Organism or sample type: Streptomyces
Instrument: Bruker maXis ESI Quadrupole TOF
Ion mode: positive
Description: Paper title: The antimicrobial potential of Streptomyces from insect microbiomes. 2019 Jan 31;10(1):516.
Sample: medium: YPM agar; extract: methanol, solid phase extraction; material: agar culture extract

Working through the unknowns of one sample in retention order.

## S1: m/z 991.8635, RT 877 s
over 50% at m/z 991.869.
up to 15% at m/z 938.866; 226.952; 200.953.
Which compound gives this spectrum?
Reads as siloxane background ion. A better scan would help confirm this.

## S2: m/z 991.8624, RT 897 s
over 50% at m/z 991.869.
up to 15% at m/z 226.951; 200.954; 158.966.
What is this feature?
Reads as siloxane background ion. A better scan would help confirm this.

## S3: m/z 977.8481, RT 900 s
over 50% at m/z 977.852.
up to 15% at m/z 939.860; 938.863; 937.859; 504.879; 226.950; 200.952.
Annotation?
Reads as siloxane background ion. A better scan would help confirm this.

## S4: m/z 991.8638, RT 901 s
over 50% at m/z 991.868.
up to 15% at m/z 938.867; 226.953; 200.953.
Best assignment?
Reads as siloxane background ion. A better scan would help confirm this.

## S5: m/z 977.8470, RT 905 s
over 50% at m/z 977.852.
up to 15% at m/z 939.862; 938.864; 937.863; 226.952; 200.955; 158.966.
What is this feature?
Reads as siloxane background ion. A better scan would help confirm this.

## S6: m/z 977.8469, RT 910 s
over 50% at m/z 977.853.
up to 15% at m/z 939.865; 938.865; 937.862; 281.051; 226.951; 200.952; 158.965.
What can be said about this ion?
Reads as siloxane background ion. A better scan would help confirm this.

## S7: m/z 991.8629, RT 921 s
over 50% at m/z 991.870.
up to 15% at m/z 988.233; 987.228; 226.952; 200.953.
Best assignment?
Reads as siloxane background ion. A better scan would help confirm this.

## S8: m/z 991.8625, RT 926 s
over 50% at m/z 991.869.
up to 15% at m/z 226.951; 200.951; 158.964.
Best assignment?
Reads as siloxane background ion. A better scan would help confirm this.

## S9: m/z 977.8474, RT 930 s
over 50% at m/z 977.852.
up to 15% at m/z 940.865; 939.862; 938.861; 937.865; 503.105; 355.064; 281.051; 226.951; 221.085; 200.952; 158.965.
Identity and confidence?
Reads as siloxane background ion. A better scan would help confirm this.

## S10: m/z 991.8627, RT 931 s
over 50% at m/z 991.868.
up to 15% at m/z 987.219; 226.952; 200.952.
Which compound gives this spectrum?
Reads as siloxane background ion. A better scan would help confirm this.
